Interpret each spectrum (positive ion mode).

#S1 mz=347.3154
dominant [>20%]: m/z 57.0704 [C4H9+] / 71.0859 [C5H11+] / 85.1014 [C6H13+] / 87.0442 [C4H7O2+] / 89.0599 / 151.0967 [C6H15O4+]
intermediate [5-20%]: m/z 99.1169 [C7H15+] / 107.0706 [C4H11O3+] / 131.0705 [C6H11O3+] / 133.0861
minor [<5%]: m/z 58.0737 / 69.0702 / 72.0892 / 90.0632 / 103.0392
Identity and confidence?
Tentatively 2-[2-(2-tetradecoxyethoxy)ethoxy]ethanol, CCCCCCCCCCCCCCOCCOCCOCCO or a related isomer (C20H42O4, [M+H]+). Class: Organooxygen compounds. RT = 288 s.
Possible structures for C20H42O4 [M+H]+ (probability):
  2-[2-(2-tetradecoxyethoxy)ethoxy]ethanol, CCCCCCCCCCCCCCOCCOCCOCCO (70%)
  none of these (30%)

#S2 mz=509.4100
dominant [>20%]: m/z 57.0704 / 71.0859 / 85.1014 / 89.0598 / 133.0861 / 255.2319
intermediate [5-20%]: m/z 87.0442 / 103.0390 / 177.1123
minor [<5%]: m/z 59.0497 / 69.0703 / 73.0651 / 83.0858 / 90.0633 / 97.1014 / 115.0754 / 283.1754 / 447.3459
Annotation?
Fragments with one fitting formula: 133.0861 C6H13O3+, 103.0390 C4H7O3+, 89.0598 C4H9O2+, 87.0442 C4H7O2+, 85.1014 C6H13+, 71.0859 C5H11+, 57.0704 C4H9+. Commonly read as 133.0861 (polyethylene glycol unit), 89.0598 (polyethylene glycol unit), though other structures fit. RT = 288 s

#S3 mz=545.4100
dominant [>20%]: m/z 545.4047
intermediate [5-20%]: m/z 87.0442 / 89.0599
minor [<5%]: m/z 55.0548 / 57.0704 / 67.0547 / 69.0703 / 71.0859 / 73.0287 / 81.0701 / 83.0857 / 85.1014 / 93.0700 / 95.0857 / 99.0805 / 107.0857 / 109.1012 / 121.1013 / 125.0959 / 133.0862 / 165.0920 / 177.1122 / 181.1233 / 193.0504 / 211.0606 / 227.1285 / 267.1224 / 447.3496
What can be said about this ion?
Fragments with one fitting formula: 133.0862 C6H13O3+, 121.1013 C9H13+, 109.1012 C8H13+, 107.0857 C8H11+, 99.0805 C6H11O+, 95.0857 C7H11+, 93.0700 C7H9+, 89.0599 C4H9O2+, 87.0442 C4H7O2+, 85.1014 C6H13+, 83.0857 C6H11+, 81.0701 C6H9+, 73.0287 C3H5O2+, 71.0859 C5H11+, 69.0703 C5H9+, 67.0547 C5H7+, 57.0704 C4H9+, 55.0548 C4H7+. Commonly read as 133.0862 (polyethylene glycol unit), 89.0599 (polyethylene glycol unit), though other structures fit. RT = 288 s

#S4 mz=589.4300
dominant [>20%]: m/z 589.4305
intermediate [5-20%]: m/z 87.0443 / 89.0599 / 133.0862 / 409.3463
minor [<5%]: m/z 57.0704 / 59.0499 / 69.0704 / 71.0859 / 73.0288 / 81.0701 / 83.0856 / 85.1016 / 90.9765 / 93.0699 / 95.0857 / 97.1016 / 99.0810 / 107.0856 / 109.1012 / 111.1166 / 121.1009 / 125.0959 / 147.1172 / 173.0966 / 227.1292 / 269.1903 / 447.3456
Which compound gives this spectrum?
Candidate ion formulas, none certain: C32H61O9+ 0.67. If right, neutral C32H60O9, [M+H]+. If C32H61O9+: assigned ions: 409.3463 C29H45O+, 269.1903 C19H25O+, 173.0966 C12H13O+, 147.1172 C11H15+, 125.0959 C8H13O+, 121.1009 C9H13+, 111.1166 C8H15+, 109.1012 C8H13+, 107.0856 C8H11+, 99.0810 C6H11O+, 97.1016 C7H13+, 95.0857 C7H11+, 93.0699 C7H9+, 87.0443 C4H7O2+, 85.1016 C6H13+, 83.0856 C6H11+, 81.0701 C6H9+, 73.0288 C3H5O2+, 71.0859 C5H11+, 69.0704 C5H9+, 59.0499 C3H7O+, 57.0704 C4H9+. RT = 288 s

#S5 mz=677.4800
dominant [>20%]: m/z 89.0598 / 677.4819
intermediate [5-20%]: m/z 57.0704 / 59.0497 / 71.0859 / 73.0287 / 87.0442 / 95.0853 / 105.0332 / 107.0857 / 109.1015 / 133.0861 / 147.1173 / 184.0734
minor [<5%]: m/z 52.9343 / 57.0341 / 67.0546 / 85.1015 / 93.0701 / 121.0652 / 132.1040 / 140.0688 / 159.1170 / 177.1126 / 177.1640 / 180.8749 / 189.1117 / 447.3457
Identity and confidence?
Fragments with one fitting formula: 159.1170 C12H15+, 147.1173 C11H15+, 133.0861 C6H13O3+, 121.0652 C8H9O+, 109.1015 C8H13+, 107.0857 C8H11+, 95.0853 C7H11+, 93.0701 C7H9+, 89.0598 C4H9O2+, 87.0442 C4H7O2+, 85.1015 C6H13+, 73.0287 C3H5O2+, 71.0859 C5H11+, 67.0546 C5H7+, 59.0497 C3H7O+, 57.0704 C4H9+, 57.0341 C3H5O+. Commonly read as 133.0861 (polyethylene glycol unit), 89.0598 (polyethylene glycol unit), though other structures fit. RT = 288 s

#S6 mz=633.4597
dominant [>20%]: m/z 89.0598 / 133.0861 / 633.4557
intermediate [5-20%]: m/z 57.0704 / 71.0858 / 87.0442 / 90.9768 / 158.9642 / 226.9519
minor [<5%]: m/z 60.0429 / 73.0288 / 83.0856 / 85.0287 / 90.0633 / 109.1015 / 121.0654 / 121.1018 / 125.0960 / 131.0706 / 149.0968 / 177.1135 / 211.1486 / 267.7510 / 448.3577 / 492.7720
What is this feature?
Fragments with one fitting formula: 149.0968 C10H13O+, 133.0861 C6H13O3+, 131.0706 C6H11O3+, 121.0654 C8H9O+, 109.1015 C8H13+, 89.0598 C4H9O2+, 87.0442 C4H7O2+, 83.0856 C6H11+, 73.0288 C3H5O2+, 71.0858 C5H11+, 57.0704 C4H9+. Commonly read as 133.0861 (polyethylene glycol unit), 89.0598 (polyethylene glycol unit), though other structures fit. RT = 289 s

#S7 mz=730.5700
dominant [>20%]: m/z 57.0704 [C4H9+] / 71.0859 [C5H11+] / 73.0287 [C3H5O2+] / 85.1014 [C6H13+] / 89.0598 [C4H9O2+] / 133.0861 [C6H13O3+]
intermediate [5-20%]: m/z 73.0652 [C4H9O+] / 87.0442 [C4H7O2+] / 103.0391 [C4H7O3+] / 117.0909 [C6H13O2+] / 177.1126 [C8H17O4+] / 447.3472
minor [<5%]: m/z 69.0704 [C5H9+] / 83.0858 [C6H11+] / 86.1049 / 90.0633 / 97.1017 [C7H13+] / 99.1171 / 131.0708 / 175.0964 / 221.1383 / 227.1280 [C12H19O4+]
Best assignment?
Tentatively CCCCCCCCCCCCCCCOCCOCCOCCOCCOCCOCCOCCOCCOCCOCCOCCO or a related isomer (C37H76O12, [M+NH4]+). RT = 289 s.
Possible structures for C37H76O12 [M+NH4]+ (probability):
  CCCCCCCCCCCCCCCOCCOCCOCCOCCOCCOCCOCCOCCOCCOCCOCCO (51%)
  none of these (49%)

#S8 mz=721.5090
dominant [>20%]: m/z 89.0599 [C4H9O2+] / 721.5079 [C36H74NaO12+ precursor]
intermediate [5-20%]: m/z 57.0705 [C4H9+] / 87.0441 [C4H7O2+] / 133.0860 [C6H13O3+]
minor [<5%]: m/z 54.9582 / 55.0702 / 57.9544 / 69.0704 [C5H9+] / 71.0860 [C5H11+] / 73.0288 [C3H5O2+] / 85.1015 [C6H13+] / 95.0858 [C7H11+] / 109.1010 [C8H13+] / 121.0647 [C8H9O+] / 165.0909 [C10H13O2+] / 300.2646 / 497.5582
What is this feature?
Ion formula probably C36H74NaO12+. This ion alone may not settle the call. RT = 290 s

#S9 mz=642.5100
dominant [>20%]: m/z 57.0704 [C4H9+] / 71.0859 [C5H11+] / 73.0288 [C3H5O2+] / 85.1013 [C6H13+] / 89.0598 / 133.0861
intermediate [5-20%]: m/z 69.0703 [C5H9+] / 73.0652 [C4H9O+] / 83.0857 [C6H11+] / 87.0442 [C4H7O2+] / 97.1013 [C7H13+] / 103.0392 [C4H7O3+] / 117.0912 [C6H13O2+] / 177.1125
minor [<5%]: m/z 81.0701 / 90.0630 / 95.0856 / 99.1168 / 113.1326 / 221.1380 / 415.2536 / 447.3503
What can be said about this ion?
Ion formula probably C40H68NO5+. RT = 290 s

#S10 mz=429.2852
dominant [>20%]: m/z 71.0495 [C4H7O+] / 125.0963 [C8H13O+] / 151.0756 [C9H11O2+] / 179.0704 [C10H11O3+] / 197.0810 [C10H13O4+] / 225.0761 [C11H13O5+]
intermediate [5-20%]: m/z 107.0856 [C8H11+] / 207.0653 [C11H11O4+] / 226.0794 / 243.0865 [C11H15O6+] / 253.1436 [C14H21O4+] / 311.2941 [C20H39O2+]
minor [<5%]: m/z 57.0704 [C4H9+] / 90.9767 / 127.0390 / 135.0804 [C9H11O+] / 158.9643 / 180.0739 / 281.1381 / 299.1485
Which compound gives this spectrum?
Likely formula C23H40O7 ([M+H]+, ion C23H41O7+). RT = 291 s

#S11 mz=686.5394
dominant [>20%]: m/z 57.0704 [C4H9+] / 71.0859 [C5H11+] / 73.0287 [C3H5O2+] / 85.1014 [C6H13+] / 89.0598 [C4H9O2+] / 133.0861 [C6H13O3+]
intermediate [5-20%]: m/z 73.0651 [C4H9O+] / 87.0443 [C4H7O2+] / 97.1014 [C7H13+] / 117.0911 [C6H13O2+] / 177.1125 [C8H17O4+] / 447.3481
minor [<5%]: m/z 69.0702 [C5H9+] / 83.0858 [C6H11+] / 90.0632 / 99.1170 [C7H15+] / 103.0388 [C4H7O3+]
Identity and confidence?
Tentatively CCCCCCCCCCCCCCCOCCOCCOCCOCCOCCOCCOCCOCCOCCOCCO or a related isomer (C35H72O11, [M+NH4]+). Class: Organooxygen compounds. RT = 291 s.
Possible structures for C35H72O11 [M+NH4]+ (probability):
  CCCCCCCCCCCCCCCOCCOCCOCCOCCOCCOCCOCCOCCOCCOCCO (40%)
  none of these (60%)

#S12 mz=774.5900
dominant [>20%]: m/z 57.0704 [C4H9+] / 71.0859 [C5H11+] / 73.0287 [C3H5O2+] / 85.1014 [C6H13+] / 89.0599 [C4H9O2+] / 133.0860 [C6H13O3+]
intermediate [5-20%]: m/z 59.0497 [C3H7O+] / 73.0652 [C4H9O+] / 83.0857 [C6H11+] / 87.0442 [C4H7O2+] / 99.1169 [C7H15+] / 103.0392 [C4H7O3+] / 117.0909 [C6H13O2+] / 131.0704 [C6H11O3+] / 177.1125 [C8H17O4+] / 447.3473
minor [<5%]: m/z 69.0702 / 90.0633 / 97.1013
Best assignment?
Likely formula C39H80O13 ([M+NH4]+, ion C39H84NO13+). RT = 291 s.
Possible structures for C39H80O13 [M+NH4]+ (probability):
  CCCCCCCCCCCCCCCOCCOCCOCCOCCOCCOCCOCCOCCOCCOCCOCCOCCO (8%)
  CCCCCCCCCCCCCOCC(C)OCC(C)OCCOCCOCCOCCOCCOCCOCCOCCOCCOCCO (in silico) (3%)
  CCCCCCCCCCCCOCC(C)OCC(C)OCC(C)OCCOCCOCCOCCOCCOCCOCCOCCOCCO (in silico) (3%)
  none of these (86%)

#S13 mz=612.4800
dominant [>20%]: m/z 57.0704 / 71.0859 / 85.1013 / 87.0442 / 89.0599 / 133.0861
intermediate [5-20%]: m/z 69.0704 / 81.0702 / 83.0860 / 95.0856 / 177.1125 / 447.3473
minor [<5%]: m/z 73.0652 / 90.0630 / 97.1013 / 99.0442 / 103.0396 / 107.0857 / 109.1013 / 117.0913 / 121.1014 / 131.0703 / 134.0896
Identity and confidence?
Fragments with one fitting formula: 133.0861 C6H13O3+, 95.0856 C7H11+, 89.0599 C4H9O2+, 87.0442 C4H7O2+, 85.1013 C6H13+, 83.0860 C6H11+, 81.0702 C6H9+, 71.0859 C5H11+, 69.0704 C5H9+, 57.0704 C4H9+. Commonly read as 133.0861 (polyethylene glycol unit), 89.0599 (polyethylene glycol unit), though other structures fit. RT = 292 s

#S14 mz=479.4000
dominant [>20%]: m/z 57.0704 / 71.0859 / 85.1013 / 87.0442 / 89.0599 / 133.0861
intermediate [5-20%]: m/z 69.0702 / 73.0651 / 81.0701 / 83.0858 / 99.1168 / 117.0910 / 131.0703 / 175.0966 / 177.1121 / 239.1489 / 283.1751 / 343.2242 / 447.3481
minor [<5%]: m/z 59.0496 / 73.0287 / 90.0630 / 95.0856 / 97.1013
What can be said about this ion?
Fragments with one fitting formula: 133.0861 C6H13O3+, 131.0703 C6H11O3+, 117.0910 C6H13O2+, 99.1168 C7H15+, 89.0599 C4H9O2+, 87.0442 C4H7O2+, 85.1013 C6H13+, 83.0858 C6H11+, 81.0701 C6H9+, 73.0651 C4H9O+, 71.0859 C5H11+, 69.0702 C5H9+, 57.0704 C4H9+. Commonly read as 133.0861 (polyethylene glycol unit), 89.0599 (polyethylene glycol unit), though other structures fit. RT = 292 s

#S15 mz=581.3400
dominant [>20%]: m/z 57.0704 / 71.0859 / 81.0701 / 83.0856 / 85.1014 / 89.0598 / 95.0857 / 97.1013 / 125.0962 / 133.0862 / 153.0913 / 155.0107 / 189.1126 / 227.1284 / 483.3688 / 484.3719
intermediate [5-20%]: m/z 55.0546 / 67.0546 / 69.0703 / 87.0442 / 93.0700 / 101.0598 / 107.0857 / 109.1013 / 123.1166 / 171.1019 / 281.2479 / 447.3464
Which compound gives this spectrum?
Fragments with one fitting formula: 171.1019 C9H15O3+, 133.0862 C6H13O3+, 125.0962 C8H13O+, 123.1166 C9H15+, 109.1013 C8H13+, 107.0857 C8H11+, 101.0598 C5H9O2+, 97.1013 C7H13+, 95.0857 C7H11+, 93.0700 C7H9+, 89.0598 C4H9O2+, 87.0442 C4H7O2+, 85.1014 C6H13+, 83.0856 C6H11+, 81.0701 C6H9+, 71.0859 C5H11+, 69.0703 C5H9+, 67.0546 C5H7+, 57.0704 C4H9+, 55.0546 C4H7+. Commonly read as 133.0862 (polyethylene glycol unit), 89.0598 (polyethylene glycol unit), though other structures fit. RT = 292 s

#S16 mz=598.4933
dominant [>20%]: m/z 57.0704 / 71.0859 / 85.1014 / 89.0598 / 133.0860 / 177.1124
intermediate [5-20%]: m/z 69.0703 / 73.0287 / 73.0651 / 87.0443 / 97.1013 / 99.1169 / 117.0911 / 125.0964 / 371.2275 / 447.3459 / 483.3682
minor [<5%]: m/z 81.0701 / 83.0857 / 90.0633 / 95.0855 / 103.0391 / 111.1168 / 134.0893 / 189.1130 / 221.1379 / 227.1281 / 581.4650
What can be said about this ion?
Fragments with one fitting formula: 133.0860 C6H13O3+, 125.0964 C8H13O+, 117.0911 C6H13O2+, 99.1169 C7H15+, 97.1013 C7H13+, 89.0598 C4H9O2+, 87.0443 C4H7O2+, 85.1014 C6H13+, 73.0651 C4H9O+, 73.0287 C3H5O2+, 71.0859 C5H11+, 69.0703 C5H9+, 57.0704 C4H9+. Commonly read as 133.0860 (polyethylene glycol unit), 89.0598 (polyethylene glycol unit), though other structures fit. RT = 293 s

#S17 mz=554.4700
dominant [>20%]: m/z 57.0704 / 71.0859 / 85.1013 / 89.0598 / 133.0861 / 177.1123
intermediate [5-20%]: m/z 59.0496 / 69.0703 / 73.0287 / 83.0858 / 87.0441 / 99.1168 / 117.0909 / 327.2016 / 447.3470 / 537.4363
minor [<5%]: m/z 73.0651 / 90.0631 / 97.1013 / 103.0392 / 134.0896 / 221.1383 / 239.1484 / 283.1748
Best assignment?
Fragments with one fitting formula: 133.0861 C6H13O3+, 117.0909 C6H13O2+, 99.1168 C7H15+, 89.0598 C4H9O2+, 87.0441 C4H7O2+, 85.1013 C6H13+, 83.0858 C6H11+, 73.0287 C3H5O2+, 71.0859 C5H11+, 69.0703 C5H9+, 59.0496 C3H7O+, 57.0704 C4H9+. Commonly read as 133.0861 (polyethylene glycol unit), 89.0598 (polyethylene glycol unit), though other structures fit. RT = 294 s

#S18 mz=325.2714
dominant [>20%]: m/z 325.2721 [C18H38NaO3+ precursor]
intermediate [5-20%]: m/z 69.0704 [C5H9+] / 71.0859 [C5H11+] / 81.0700 [C6H9+] / 95.0855 [C7H11+] / 109.1014 [C8H13+]
minor [<5%]: m/z 55.0547 [C4H7+] / 57.0704 [C4H9+] / 83.0857 [C6H11+] / 85.1016 [C6H13+] / 87.0443 [C4H7O2+] / 93.0700 [C7H9+] / 95.0488 / 97.1016 [C7H13+] / 119.0860 / 121.1015 [C9H13+] / 123.1175 [C9H15+] / 135.1173 [C10H15+] / 147.1182 / 149.1329 [C11H17+] / 163.1485 [C12H19+] / 191.8935 / 245.2267 / 289.1768 / 307.1938 / 307.2622 [C18H36NaO2+ (loss of H2O)]
What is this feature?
Tentatively 2-(2-tetradecoxyethoxy)ethanol, CCCCCCCCCCCCCCOCCOCCO or a related isomer (C18H38O3, [M+Na]+). This ion alone may not settle the call. RT = 294 s

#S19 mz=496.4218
dominant [>20%]: m/z 57.0704 [C4H9+] / 71.0859 [C5H11+] / 85.1014 [C6H13+] / 89.0599 / 133.0861
intermediate [5-20%]: m/z 177.1124 / 283.1750 [C12H27O7+] / 479.3946 [C26H55O7+ (loss of NH3)]
minor [<5%]: m/z 73.0651 / 87.0442 / 90.0631 / 97.1014 / 99.1169 / 134.0894
Which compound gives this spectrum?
Tentatively 3,6,9,12,15,18-Hexaoxadotriacontan-1-ol, CCCCCCCCCCCCCCOCCOCCOCCOCCOCCOCCO or a related isomer (C26H54O7, [M+NH4]+). Class: Organooxygen compounds. RT = 295 s.
Possible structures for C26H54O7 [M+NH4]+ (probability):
  3,6,9,12,15,18-Hexaoxadotriacontan-1-ol, CCCCCCCCCCCCCCOCCOCCOCCOCCOCCOCCO (58%)
  none of these (42%)

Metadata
Organism or sample type: Homo sapiens
Acquired on: Q Exactive
Method: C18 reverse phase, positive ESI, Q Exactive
Time: day 3
Extract: ethanol-water (9:1)
Material: oral cavity swab
Tags: SEED, untargeted metabolomics, fecal
